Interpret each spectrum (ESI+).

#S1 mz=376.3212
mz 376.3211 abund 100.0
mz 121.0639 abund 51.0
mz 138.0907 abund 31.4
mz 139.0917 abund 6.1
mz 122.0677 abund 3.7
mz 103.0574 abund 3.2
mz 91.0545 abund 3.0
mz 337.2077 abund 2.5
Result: Likely formula C24H41NO2 ([M+H]+, ion C24H42NO2+). A better scan would help confirm this. Retention 392 s.
Chance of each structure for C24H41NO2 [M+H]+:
  CCCCCCCCCCCCCCCC(=O)NCCc1cccc(O)c1 (in silico): 0.10
  N-[2-(4-hydroxyphenyl)ethyl]hexadecanamide, CCCCCCCCCCCCCCCC(=O)NCCc1ccc(O)cc1: 0.05
  something else: 0.85
Peak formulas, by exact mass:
  91.0545 = C7H7+
  121.0639 = C8H9O+
  138.0907 = C8H12NO+
  376.3211 = C24H42NO2+ (precursor)

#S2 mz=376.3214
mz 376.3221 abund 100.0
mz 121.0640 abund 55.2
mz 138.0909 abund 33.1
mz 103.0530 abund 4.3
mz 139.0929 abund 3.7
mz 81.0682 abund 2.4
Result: Formula candidates: C24H42NO2+ (score 0.83, explains 53%). If right, neutral C24H41NO2, [M+H]+. Under C24H42NO2+: fragments: 138.0909 C8H12NO+, 121.0640 C8H9O+, 103.0530 C8H7+. Retention 393 s.

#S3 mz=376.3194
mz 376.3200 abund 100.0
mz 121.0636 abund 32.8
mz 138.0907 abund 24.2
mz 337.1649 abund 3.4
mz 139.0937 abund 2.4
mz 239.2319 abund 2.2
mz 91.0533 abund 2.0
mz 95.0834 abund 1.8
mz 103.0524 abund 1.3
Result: Likely formula C24H41NO2 ([M+H]+, ion C24H42NO2+). A better scan would help confirm this. Retention 394 s.
Chance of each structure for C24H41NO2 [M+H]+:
  CCCCCCCCCCCCCCCC(=O)NCCc1cccc(O)c1 (in silico): 0.10
  N-[2-(4-hydroxyphenyl)ethyl]hexadecanamide, CCCCCCCCCCCCCCCC(=O)NCCc1ccc(O)cc1: 0.05
  something else: 0.85
Peak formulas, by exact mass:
  91.0533 = C7H7+
  121.0636 = C8H9O+
  138.0907 = C8H12NO+
  376.3200 = C24H42NO2+ (precursor)

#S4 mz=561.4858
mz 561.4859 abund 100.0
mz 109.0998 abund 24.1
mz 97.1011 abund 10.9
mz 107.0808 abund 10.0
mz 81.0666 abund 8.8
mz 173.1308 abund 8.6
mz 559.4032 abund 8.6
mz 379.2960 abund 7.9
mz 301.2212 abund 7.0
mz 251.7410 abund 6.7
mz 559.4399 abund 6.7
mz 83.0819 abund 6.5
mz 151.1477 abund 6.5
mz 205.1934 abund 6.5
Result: Best ion formula, uncertain: C36H65O4+. Retention 395 s.

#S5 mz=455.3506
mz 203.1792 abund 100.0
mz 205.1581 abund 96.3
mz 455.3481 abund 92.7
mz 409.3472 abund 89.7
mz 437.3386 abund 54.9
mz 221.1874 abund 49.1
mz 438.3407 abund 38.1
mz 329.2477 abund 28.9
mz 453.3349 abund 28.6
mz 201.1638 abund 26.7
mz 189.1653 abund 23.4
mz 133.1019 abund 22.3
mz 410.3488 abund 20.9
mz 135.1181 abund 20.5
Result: Likely formula C30H46O3 ([M+H]+, ion C30H47O3+). Retention 396 s.

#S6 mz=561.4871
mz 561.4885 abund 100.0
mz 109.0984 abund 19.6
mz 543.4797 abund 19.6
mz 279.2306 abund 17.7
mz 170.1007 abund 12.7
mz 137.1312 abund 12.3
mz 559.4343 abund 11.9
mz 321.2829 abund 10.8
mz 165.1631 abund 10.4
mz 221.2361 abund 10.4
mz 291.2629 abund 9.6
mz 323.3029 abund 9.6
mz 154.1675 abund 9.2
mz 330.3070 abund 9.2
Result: Low-mass fragments fit 165.1631 C12H21+, 137.1312 C10H17+. Retention 396 s.

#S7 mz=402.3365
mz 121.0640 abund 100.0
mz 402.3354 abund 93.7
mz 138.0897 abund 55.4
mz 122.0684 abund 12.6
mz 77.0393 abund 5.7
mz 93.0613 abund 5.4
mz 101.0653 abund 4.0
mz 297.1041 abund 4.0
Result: Likely formula C26H43NO2 ([M+H]+, ion C26H44NO2+). A better scan would help confirm this. Retention 402 s.
Peak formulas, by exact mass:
  121.0640 = C8H9O+
  138.0897 = C8H12NO+
  402.3354 = C26H44NO2+ (precursor)

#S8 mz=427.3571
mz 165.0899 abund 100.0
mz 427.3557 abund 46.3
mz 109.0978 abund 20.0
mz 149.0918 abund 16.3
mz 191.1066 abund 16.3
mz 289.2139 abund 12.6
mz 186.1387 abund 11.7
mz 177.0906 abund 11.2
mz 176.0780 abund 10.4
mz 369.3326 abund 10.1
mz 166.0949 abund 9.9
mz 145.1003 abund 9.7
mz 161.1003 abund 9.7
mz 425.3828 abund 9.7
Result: Likely formula C29H46O2 ([M+H]+, ion C29H47O2+). Likely class: Prenol lipids. Retention 402 s.
Chance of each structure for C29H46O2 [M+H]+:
  CC(C)=CCCC(C)=CCCC(C)CCCC1(C)CCc2c(C)c(O)c(C)c(C)c2O1: 0.22
  C=CC(C(C)CCC=C(C)CCCC(C)C)C1(C)CCc2c(C)c(O)c(C)c(C)c2O1: 0.03
  something else: 0.75
Peak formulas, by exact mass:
  145.1003 = C11H13+
  165.0899 = C10H13O2+
  177.0906 = C11H13O2+
  186.1387 = C14H18+•
  191.1066 = C12H15O2+
  289.2139 = C19H29O2+ (C10H18 lost)
  427.3557 = C29H47O2+ (precursor)

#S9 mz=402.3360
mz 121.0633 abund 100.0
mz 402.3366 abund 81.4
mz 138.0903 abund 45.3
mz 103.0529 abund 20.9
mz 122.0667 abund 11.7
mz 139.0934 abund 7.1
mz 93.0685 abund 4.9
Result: Likely formula C26H43NO2 ([M+H]+, ion C26H44NO2+). A better scan would help confirm this. Retention 402 s.
Peak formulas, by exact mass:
  93.0685 = C7H9+
  103.0529 = C8H7+
  121.0633 = C8H9O+
  138.0903 = C8H12NO+
  402.3366 = C26H44NO2+ (precursor)

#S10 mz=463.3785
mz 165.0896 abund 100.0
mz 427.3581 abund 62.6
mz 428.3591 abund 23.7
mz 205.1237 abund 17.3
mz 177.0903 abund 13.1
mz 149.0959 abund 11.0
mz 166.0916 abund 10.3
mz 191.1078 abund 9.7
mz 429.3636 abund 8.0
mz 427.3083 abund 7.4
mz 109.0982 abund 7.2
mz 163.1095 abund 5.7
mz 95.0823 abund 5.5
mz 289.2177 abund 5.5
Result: Likely formula C29H50O4 ([M+H]+, ion C29H51O4+). A better scan would help confirm this. Retention 403 s.
Peak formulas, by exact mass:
  149.0959 = C10H13O+
  165.0896 = C10H13O2+
  177.0903 = C11H13O2+

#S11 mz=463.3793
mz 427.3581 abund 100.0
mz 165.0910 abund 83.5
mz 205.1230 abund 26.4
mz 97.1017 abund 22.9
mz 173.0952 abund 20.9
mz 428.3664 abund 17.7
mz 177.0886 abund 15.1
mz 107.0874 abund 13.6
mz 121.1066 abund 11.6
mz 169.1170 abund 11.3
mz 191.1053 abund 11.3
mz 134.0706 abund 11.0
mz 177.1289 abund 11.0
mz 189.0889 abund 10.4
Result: Composition C29H51O4+; not identified further. A better scan would help confirm this. Retention 405 s.

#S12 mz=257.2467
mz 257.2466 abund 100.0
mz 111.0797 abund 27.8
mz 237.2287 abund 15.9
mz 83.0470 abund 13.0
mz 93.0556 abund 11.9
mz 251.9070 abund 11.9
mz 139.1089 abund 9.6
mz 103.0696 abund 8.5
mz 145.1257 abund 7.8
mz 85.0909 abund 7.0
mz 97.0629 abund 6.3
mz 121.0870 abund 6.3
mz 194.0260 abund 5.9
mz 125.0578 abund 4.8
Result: Composition C16H33O2+; not identified further. A better scan would help confirm this. Retention 407 s.

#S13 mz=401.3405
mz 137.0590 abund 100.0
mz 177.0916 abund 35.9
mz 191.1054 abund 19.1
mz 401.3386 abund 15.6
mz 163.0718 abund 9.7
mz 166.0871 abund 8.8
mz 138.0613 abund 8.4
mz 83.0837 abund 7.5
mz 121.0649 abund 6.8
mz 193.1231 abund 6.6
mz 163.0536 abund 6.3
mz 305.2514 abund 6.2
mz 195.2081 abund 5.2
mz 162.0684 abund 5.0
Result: Likely formula C27H44O2 ([M+H]+, ion C27H45O2+). A better scan would help confirm this. Retention 410 s.
Chance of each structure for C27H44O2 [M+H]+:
  CC(=CCCC(C)CCCC1(C)CCc2cc(O)cc(C)c2O1)CCCC(C)C: 0.16
  2,8-dimethyl-2-(4,8,12-trimethyltridecyl)chromen-6-ol, Cc1cc(O)cc2c1OC(C)(CCCC(C)CCCC(C)CCCC(C)C)C=C2: 0.16
  CC(=CCCC1(C)CCc2cc(O)cc(C)c2O1)CCCC(C)CCCC(C)C: 0.08
  CC(C)=CCCC(C)CCCC(C)CCCC1(C)CCc2cc(O)cc(C)c2O1: 0.05
  2,8-dimethyl-2-(2,8,12-trimethyltridecyl)chromen-6-ol, Cc1cc(O)cc2c1OC(C)(CC(C)CCCCCC(C)CCCC(C)C)C=C2: 0.04
  something else: 0.51
Peak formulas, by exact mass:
  121.0649 = C8H9O+
  137.0590 = C8H9O2+
  191.1054 = C12H15O2+
  401.3386 = C27H45O2+ (precursor)

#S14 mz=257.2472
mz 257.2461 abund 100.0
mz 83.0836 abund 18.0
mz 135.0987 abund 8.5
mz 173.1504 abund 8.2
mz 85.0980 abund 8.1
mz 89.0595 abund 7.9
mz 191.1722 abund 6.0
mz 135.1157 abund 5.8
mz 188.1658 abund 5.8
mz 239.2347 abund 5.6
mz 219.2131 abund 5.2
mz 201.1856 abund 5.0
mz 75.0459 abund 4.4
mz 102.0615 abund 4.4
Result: Composition C16H33O2+; not identified further. Retention 411 s.

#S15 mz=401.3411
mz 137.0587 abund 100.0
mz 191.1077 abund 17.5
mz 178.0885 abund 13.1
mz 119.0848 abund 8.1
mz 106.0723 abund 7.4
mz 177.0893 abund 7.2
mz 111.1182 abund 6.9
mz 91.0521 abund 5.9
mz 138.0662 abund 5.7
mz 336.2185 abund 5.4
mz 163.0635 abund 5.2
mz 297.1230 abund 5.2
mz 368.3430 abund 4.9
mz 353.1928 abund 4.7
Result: Best ion formula, uncertain: C27H45O2+. Retention 411 s.
Chance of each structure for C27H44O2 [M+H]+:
  2,8-dimethyl-2-(4,8,12-trimethyltridecyl)chromen-6-ol, Cc1cc(O)cc2c1OC(C)(CCCC(C)CCCC(C)CCCC(C)C)C=C2: 0.08
  CC(=CCCC(C)CCCC1(C)CCc2cc(O)cc(C)c2O1)CCCC(C)C: 0.05
  something else: 0.87
Peak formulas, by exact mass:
  119.0848 = C9H11+
  137.0587 = C8H9O2+
  177.0893 = C11H13O2+

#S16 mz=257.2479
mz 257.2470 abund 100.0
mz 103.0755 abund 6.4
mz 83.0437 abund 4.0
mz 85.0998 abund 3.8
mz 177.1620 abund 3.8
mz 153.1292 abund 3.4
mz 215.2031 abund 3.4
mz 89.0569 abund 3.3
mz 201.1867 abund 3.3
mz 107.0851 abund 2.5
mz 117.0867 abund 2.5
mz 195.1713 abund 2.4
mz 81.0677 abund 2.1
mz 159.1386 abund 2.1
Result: Best ion formula, uncertain: C16H33O2+. Retention 413 s.

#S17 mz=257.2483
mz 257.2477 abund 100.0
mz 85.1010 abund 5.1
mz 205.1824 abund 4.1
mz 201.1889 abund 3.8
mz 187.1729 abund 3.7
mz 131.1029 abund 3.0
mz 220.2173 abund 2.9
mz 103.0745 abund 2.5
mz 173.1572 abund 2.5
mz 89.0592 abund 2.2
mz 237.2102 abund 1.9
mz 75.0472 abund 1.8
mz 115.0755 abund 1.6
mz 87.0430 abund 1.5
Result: Composition C16H33O2+; not identified further. A better scan would help confirm this. Retention 414 s.

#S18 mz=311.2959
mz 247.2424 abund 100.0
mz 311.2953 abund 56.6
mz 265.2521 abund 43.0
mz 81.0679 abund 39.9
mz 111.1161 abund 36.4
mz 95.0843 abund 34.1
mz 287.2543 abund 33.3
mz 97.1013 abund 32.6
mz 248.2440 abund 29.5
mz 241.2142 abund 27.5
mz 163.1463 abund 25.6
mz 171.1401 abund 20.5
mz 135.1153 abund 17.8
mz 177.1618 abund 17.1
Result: Neutral losses: C2H6O to 265.2521. Low-mass fragments fit 111.1161 C8H15+, 97.1013 C7H13+. Retention 415 s.

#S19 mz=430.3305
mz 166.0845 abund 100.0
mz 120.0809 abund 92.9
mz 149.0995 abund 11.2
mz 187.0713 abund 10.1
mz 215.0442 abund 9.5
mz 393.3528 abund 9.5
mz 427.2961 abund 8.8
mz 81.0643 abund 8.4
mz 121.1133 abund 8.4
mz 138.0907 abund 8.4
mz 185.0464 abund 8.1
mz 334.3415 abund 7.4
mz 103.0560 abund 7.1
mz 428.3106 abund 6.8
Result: Composition C27H44NO3+; not identified further. A better scan would help confirm this. Retention 418 s.
Peak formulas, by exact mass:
  120.0809 = C8H10N+
  138.0907 = C8H12NO+
  166.0845 = C9H12NO2+

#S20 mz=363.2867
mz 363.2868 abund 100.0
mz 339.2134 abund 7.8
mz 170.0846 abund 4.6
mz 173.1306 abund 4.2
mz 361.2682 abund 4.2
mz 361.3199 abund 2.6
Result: Composition C21H40NaO3+; not identified further. Another ion of the same compound would help confirm this. Retention 419 s.

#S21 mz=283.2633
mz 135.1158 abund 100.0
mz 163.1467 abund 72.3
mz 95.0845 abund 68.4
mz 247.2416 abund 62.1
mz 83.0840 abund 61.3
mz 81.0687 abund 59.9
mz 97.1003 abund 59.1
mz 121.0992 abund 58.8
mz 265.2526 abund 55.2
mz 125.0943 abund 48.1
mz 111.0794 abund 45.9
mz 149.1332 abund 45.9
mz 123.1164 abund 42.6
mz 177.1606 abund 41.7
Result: Composition C18H35O2+; not identified further. A better scan would help confirm this. Retention 420 s.

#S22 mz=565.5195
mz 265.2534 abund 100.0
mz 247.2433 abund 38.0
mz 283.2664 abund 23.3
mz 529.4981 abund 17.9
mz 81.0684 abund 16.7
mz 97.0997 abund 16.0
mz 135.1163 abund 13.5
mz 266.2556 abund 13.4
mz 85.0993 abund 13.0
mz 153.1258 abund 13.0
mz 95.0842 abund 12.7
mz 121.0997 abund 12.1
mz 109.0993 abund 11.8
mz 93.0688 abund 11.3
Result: Composition C36H69O4+; not identified further. A better scan would help confirm this. Retention 420 s.

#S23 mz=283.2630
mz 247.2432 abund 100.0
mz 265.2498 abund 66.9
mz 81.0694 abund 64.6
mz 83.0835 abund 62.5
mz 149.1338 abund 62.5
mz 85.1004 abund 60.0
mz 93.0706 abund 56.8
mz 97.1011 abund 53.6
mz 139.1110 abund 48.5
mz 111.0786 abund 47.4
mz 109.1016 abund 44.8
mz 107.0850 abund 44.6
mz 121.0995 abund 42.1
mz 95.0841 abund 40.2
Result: Composition C18H35O2+; not identified further. A better scan would help confirm this. Retention 421 s.

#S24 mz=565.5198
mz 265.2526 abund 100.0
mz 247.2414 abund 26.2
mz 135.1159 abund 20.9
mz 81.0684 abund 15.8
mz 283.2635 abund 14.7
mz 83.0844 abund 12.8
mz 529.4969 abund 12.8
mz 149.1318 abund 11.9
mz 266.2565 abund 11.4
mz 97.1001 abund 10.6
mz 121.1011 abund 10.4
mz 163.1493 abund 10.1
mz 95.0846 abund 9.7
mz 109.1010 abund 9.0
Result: Composition C36H69O4+; not identified further. A better scan would help confirm this. Retention 421 s.

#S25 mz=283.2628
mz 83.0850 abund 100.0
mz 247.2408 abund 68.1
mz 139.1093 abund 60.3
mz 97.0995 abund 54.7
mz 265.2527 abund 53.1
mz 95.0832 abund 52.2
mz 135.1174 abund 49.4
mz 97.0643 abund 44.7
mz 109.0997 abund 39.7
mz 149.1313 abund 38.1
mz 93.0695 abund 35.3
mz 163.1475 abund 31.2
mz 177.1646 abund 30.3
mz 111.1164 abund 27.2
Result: Composition C18H35O2+; not identified further. A better scan would help confirm this. Retention 422 s.

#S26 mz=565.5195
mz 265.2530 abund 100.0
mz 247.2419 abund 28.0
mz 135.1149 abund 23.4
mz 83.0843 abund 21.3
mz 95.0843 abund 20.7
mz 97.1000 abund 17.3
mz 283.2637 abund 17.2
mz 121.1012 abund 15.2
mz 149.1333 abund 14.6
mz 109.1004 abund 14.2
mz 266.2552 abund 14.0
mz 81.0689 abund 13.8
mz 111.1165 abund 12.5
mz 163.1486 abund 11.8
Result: Composition C36H69O4+; not identified further. A better scan would help confirm this. Retention 422 s.

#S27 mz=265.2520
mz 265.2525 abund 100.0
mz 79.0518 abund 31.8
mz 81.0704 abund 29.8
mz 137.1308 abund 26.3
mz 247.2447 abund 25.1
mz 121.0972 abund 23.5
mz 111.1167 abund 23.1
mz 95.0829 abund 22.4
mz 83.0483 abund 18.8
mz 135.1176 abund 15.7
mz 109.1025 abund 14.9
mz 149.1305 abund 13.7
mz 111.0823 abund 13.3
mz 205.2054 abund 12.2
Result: Composition C18H33O+; not identified further. Retention 422 s.

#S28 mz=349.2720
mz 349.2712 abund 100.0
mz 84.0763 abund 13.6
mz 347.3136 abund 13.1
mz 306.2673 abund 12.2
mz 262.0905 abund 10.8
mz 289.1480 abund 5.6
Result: Best ion formula, uncertain: C20H38NaO3+. Another ion of the same compound would help confirm this. Retention 425 s.

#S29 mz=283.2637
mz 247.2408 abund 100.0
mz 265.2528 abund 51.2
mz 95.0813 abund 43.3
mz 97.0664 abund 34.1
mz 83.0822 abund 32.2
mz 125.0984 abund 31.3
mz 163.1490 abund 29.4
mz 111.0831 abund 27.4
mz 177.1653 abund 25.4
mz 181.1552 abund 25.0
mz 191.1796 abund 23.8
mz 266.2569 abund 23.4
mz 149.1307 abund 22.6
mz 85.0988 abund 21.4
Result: Composition C18H35O2+; not identified further. Some main peaks are unassigned, so the spectrum may be mixed. Retention 426 s.

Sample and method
Organism or sample type: Homo sapiens
Mass spectrometer: maXis
Material: feces
Clinical group: healthy
Extract: methanol-water (1:1)
Method: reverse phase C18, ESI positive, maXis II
Data set: twin study
Keywords: fecal, NAFLD, twins
